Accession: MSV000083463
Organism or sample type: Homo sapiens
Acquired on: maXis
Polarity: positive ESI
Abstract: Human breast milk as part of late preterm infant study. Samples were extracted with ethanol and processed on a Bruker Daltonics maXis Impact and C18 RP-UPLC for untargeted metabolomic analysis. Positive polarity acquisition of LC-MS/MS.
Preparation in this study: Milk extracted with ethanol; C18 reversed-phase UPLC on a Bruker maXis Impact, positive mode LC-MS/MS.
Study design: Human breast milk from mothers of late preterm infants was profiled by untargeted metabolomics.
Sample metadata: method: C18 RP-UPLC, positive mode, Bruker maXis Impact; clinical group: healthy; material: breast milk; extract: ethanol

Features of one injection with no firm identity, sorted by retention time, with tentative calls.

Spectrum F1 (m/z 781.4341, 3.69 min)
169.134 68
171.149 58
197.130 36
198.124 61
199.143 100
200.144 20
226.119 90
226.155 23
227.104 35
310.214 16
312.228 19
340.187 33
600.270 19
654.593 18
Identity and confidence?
Small ions: 169.134 C9H17N2O+.

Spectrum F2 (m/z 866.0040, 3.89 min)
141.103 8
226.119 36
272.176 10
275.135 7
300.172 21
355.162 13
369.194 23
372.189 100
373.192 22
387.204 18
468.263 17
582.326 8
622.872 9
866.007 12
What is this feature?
Small ions: 141.103 C7H13N2O+.

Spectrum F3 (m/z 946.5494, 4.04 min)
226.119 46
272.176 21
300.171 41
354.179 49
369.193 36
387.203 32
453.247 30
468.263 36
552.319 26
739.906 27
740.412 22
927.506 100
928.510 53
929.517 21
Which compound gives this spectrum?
No annotation.

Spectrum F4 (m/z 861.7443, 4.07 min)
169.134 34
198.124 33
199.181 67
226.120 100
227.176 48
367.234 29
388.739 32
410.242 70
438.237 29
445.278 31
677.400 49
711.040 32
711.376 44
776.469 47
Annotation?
Small ions: 169.134 C9H17N2O+.

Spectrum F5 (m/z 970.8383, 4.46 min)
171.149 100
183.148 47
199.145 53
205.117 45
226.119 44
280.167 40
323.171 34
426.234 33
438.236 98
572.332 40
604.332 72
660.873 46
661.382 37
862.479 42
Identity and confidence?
Small ions: 171.149 C9H19N2O+.

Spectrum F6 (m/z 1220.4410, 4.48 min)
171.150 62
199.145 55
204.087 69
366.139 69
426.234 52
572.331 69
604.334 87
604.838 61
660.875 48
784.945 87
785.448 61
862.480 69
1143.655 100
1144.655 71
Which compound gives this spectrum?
Small ions: 171.150 C9H19N2O+.

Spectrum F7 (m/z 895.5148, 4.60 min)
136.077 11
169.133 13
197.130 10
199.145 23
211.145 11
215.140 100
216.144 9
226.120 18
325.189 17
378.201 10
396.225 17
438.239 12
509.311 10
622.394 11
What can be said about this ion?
No annotation.

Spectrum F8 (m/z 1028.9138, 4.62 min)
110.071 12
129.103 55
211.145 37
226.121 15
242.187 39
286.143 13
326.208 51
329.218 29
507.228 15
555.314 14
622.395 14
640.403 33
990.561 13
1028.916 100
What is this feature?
Small ions: 129.103 C6H13N2O+, 110.071 C5H8N3+. Possible markers: 110.071 (histidine immonium).
